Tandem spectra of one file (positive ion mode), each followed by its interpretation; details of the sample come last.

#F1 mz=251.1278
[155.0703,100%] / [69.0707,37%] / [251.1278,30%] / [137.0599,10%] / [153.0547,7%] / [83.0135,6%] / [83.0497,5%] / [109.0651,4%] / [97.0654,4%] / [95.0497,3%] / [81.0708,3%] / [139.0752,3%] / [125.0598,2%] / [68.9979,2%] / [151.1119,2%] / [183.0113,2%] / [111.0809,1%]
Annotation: Fragments with one fitting formula: 155.0703 C8H11O3+, 153.0547 C8H9O3+. Observed at 3.1 min.

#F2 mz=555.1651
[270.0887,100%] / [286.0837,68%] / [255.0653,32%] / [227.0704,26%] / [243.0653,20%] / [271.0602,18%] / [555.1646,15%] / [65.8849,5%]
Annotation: No confident match or formula. Observed at 3.0 min.

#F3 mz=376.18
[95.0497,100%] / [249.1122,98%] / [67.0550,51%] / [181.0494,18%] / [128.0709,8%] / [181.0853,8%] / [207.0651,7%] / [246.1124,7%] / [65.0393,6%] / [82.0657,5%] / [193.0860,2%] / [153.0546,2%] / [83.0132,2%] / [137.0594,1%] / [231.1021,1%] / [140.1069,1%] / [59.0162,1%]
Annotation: Fragments with one fitting formula: 128.0709 C6H10NO2+, 95.0497 C6H7O+. Observed at 2.9 min.

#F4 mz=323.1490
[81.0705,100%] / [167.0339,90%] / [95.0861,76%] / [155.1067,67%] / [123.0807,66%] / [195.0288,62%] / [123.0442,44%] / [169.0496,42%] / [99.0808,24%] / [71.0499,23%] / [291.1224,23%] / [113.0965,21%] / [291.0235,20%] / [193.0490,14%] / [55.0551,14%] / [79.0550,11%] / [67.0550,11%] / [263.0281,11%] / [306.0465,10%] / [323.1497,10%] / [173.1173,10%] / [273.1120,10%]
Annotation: Fragments with one fitting formula: 173.1173 C9H17O3+, 169.0496 C8H9O4+, 155.1067 C9H15O2+, 123.0807 C8H11O+, 123.0442 C7H7O2+, 113.0965 C7H13O+, 99.0808 C6H11O+, 95.0861 C7H11+. Observed at 3.0 min.

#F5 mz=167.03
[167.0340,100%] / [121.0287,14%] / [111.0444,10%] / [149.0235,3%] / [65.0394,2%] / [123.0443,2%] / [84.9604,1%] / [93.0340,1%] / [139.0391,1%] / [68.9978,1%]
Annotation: Fragments with one fitting formula: 111.0444 C6H7O2+. Observed at 3.0 min.

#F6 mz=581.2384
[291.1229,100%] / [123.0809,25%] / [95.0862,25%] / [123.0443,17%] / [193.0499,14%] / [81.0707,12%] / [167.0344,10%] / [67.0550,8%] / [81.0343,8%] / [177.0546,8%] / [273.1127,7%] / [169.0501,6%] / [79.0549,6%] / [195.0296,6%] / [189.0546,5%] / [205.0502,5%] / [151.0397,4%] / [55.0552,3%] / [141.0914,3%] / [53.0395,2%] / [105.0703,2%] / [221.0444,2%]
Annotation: The ion at 291.1229 would be the monomer if this is a proton-bound dimer. Fragments with one fitting formula: 169.0501 C8H9O4+, 123.0809 C8H11O+, 123.0443 C7H7O2+, 95.0862 C7H11+. Observed at 3.0 min.

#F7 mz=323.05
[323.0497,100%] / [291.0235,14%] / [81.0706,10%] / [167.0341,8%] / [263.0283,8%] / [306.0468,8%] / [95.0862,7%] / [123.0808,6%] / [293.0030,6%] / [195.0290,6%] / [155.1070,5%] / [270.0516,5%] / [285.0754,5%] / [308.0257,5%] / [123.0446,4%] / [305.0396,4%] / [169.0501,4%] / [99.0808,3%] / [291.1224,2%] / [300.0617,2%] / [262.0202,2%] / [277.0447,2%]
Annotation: Fragments with one fitting formula: 169.0501 C8H9O4+, 123.0446 C7H7O2+, 99.0808 C6H11O+, 95.0862 C7H11+. Observed at 3.1 min.

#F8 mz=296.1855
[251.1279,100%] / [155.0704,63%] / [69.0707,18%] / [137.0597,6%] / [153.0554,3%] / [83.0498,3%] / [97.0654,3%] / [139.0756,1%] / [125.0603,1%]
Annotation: Fragments with one fitting formula: 155.0704 C8H11O3+. Observed at 3.0 min.

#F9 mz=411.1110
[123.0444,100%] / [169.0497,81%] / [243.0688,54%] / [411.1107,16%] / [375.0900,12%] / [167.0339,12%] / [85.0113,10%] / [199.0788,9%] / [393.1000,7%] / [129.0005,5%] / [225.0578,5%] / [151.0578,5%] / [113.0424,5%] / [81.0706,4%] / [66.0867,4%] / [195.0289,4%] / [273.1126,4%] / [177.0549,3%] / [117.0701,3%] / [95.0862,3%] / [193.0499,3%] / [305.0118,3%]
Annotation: Fragments with one fitting formula: 169.0497 C8H9O4+, 123.0444 C7H7O2+. Observed at 3.0 min.

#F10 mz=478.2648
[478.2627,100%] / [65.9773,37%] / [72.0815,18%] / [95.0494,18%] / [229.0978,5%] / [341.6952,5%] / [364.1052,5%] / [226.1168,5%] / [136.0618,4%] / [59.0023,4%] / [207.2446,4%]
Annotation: Fragments with one fitting formula: 136.0618 C5H6N5+, 95.0494 C6H7O+. Observed at 3.2 min.

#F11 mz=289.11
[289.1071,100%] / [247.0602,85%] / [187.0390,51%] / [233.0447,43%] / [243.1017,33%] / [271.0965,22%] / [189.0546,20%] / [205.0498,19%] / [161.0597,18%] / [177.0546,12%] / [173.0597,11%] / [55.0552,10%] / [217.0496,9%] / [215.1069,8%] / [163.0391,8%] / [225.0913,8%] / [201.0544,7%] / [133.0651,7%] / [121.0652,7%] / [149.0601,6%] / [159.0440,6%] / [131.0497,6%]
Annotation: Fragments with one fitting formula: 121.0652 C8H9O+. Observed at 3.1 min.

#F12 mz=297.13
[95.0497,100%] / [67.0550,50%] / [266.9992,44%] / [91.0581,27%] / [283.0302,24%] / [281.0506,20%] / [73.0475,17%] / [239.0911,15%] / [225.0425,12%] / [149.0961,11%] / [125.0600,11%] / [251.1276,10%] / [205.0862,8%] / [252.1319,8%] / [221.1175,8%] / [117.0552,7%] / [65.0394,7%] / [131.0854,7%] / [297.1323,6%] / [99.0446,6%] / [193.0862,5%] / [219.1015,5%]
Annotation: Fragments with one fitting formula: 131.0854 C10H11+, 125.0600 C7H9O2+, 117.0552 C5H9O3+, 99.0446 C5H7O2+, 95.0497 C6H7O+. Observed at 3.1 min.

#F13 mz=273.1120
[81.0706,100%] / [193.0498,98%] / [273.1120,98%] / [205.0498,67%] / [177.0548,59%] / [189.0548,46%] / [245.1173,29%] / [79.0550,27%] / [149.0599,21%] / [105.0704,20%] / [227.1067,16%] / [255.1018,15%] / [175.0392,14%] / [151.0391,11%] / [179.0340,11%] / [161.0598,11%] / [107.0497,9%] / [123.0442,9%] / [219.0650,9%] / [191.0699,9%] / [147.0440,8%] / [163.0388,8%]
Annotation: Fragments with one fitting formula: 123.0442 C7H7O2+, 107.0497 C7H7O+, 105.0704 C8H9+. Observed at 3.0 min.

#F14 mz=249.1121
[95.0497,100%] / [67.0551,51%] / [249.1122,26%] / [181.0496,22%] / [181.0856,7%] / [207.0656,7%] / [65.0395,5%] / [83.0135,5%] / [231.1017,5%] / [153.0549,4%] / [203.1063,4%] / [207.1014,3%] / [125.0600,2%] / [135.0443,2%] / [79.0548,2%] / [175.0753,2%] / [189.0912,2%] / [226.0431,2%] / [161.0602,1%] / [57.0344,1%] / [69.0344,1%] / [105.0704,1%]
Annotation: Fragments with one fitting formula: 95.0497 C6H7O+. Observed at 3.0 min.

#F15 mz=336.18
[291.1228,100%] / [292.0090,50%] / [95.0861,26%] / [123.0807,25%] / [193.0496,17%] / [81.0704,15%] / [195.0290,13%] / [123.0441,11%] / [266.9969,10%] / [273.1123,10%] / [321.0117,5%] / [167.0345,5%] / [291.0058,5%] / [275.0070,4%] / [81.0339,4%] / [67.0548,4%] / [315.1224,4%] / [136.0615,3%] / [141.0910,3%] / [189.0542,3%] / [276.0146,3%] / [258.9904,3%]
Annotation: Fragments with one fitting formula: 123.0807 C8H11O+, 123.0441 C7H7O2+, 95.0861 C7H11+, 81.0704 C6H9+. Observed at 3.0 min.

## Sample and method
The study covers: Alternaria alternata, Alternaria chartarum, Alternaria tenuissima, Arthrinium phaeospermum
Instrument: Q Exactive Plus
Preparation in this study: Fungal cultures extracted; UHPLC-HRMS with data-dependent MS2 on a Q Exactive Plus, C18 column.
Method: UHPLC-HRMS ddMS2 C18 Q Exactive Plus
Title: environmental fungi dataset 01
Accession: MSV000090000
